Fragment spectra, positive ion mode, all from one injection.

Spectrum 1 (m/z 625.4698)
(58.0657,15)
(59.0498,6) [C3H7O+]
(67.0546,7) [C5H7+]
(81.0701,16) [C6H9+]
(83.0860,6) [C6H11+]
(89.0598,8)
(93.0703,6) [C7H9+]
(95.0857,16) [C7H11+]
(107.0858,15) [C8H11+]
(109.1010,8) [C8H13+]
(119.0853,7) [C9H11+]
(121.1011,6) [C9H13+]
(133.1014,14) [C10H13+]
(135.1170,8) [C10H15+]
(140.0682,22)
(152.0706,9)
(293.2119,6) [C18H29O3+]
(295.2250,7)
(333.2029,7)
(355.2465,70) [C20H35O5+]
(356.2495,19)
(625.4665,100) [C36H65O8+ precursor]
Assignment: Composition C36H65O8+; not identified further. A better scan would help confirm this. Retention 5.1 min.

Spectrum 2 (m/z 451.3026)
(57.0705,3) [C4H9+]
(67.0546,3) [C5H7+]
(69.0703,5) [C5H9+]
(71.0859,4) [C5H11+]
(81.0702,9) [C6H9+]
(83.0858,4) [C6H11+]
(88.0396,8)
(89.0599,3)
(95.0857,8) [C7H11+]
(97.1012,4) [C7H13+]
(107.0857,5) [C8H11+]
(109.1014,8) [C8H13+]
(115.0367,35) [C3H8NaO3+]
(123.0441,5) [C7H7O2+]
(140.0683,7)
(145.1013,4) [C11H13+]
(165.0910,4) [C10H13O2+]
(175.1120,6) [C12H15O+]
(239.2374,4) [C16H31O+]
(326.2697,8)
(327.2715,4)
(451.3041,100) [C24H44NaO6+ precursor]
Assignment: Ion C24H44NaO6+, likely [M+Na]+ of C24H44O6; structure open. Retention 5.2 min.

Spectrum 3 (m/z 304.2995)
(58.0657,19) [C3H8N+]
(81.0701,2)
(91.0544,53) [C7H7+]
(92.0577,4)
(93.0700,2) [C7H9+]
(95.0856,2) [C7H11+]
(107.0857,2)
(109.1014,3) [C8H13+]
(135.1169,2) [C10H15+]
(212.2375,27) [C14H30N+ (C7H8 lost)]
(213.2408,4)
(304.2996,100) [C21H38N+ precursor]
Assignment: [M]+ of C21H38N; probably Benzododecinium, CCCCCCCCCCCC[N+](C)(C)Cc1ccccc1 or a near isomer. Retention 5.2 min.
Structure candidates for C21H38N [M]+, most likely first: Benzododecinium, CCCCCCCCCCCC[N+](C)(C)Cc1ccccc1 (0.80) | other (0.20)

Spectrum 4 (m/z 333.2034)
(58.0658,3)
(67.0547,6) [C5H7+]
(69.0703,3) [C5H9+]
(81.0701,10) [C6H9+]
(83.0857,2) [C6H11+]
(91.0543,8) [C7H7+]
(93.0700,3) [C7H9+]
(95.0857,11) [C7H11+]
(107.0856,3) [C8H11+]
(109.1014,7) [C8H13+]
(121.1013,3) [C9H13+]
(123.0442,30) [C7H7O2+]
(123.1171,4) [C9H15+]
(135.1169,3) [C10H15+]
(147.1172,3) [C11H15+]
(149.0600,28) [C9H9O2+]
(150.0636,4)
(240.2695,3)
(261.2213,4)
(279.2317,12)
(280.2347,3)
(333.2040,100) [C18H30NaO4+ precursor]
Assignment: Tentative composition C18H30NaO4+. Retention 5.1 min.

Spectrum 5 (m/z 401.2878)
(81.0702,4) [C6H9+]
(83.0856,1)
(85.0286,1) [C4H5O2+]
(93.0700,1)
(95.0856,4) [C7H11+]
(107.0857,2) [C8H11+]
(109.1014,3) [C8H13+]
(115.0367,35) [C3H8NaO3+]
(121.1014,3) [C9H13+]
(123.1169,1)
(133.1015,1) [C10H13+]
(135.1166,2) [C10H15+]
(147.1169,1)
(149.1328,2) [C11H17+]
(151.0755,2) [C9H11O2+]
(161.1327,1)
(163.1485,1)
(277.2159,1)
(283.2632,1)
(297.2975,3)
(309.2417,2)
(401.2880,100) [C20H42NaO6+ precursor]
Assignment: Ion C20H42NaO6+, likely [M+Na]+ of C20H42O6; structure open. Retention 5.1 min.

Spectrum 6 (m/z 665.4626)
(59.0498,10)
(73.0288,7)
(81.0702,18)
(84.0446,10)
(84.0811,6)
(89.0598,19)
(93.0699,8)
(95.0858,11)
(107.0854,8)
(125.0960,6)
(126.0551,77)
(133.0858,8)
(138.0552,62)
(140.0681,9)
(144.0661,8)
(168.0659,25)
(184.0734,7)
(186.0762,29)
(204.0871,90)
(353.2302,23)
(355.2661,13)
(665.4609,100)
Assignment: Tentative composition C36H66NaO9+. A better scan would help confirm this. Much of the strong signal is not assigned to this ion. Retention 5.1 min.

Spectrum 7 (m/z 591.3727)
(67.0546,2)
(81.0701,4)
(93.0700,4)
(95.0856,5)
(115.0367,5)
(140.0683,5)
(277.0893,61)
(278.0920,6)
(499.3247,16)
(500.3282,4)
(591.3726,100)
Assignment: Low-mass fragments fit 95.0856 C7H11+, 93.0700 C7H9+, 81.0701 C6H9+. No formula scored well. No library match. Retention 5.2 min.

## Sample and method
Sample origin: Mus musculus
MS platform: Q Exactive
Material: feces
Strain: C57BL/6N
Method: C18 UHPLC, Q Exactive, positive mode
Data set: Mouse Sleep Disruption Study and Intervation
Tags: Sleep Disruption
Accession: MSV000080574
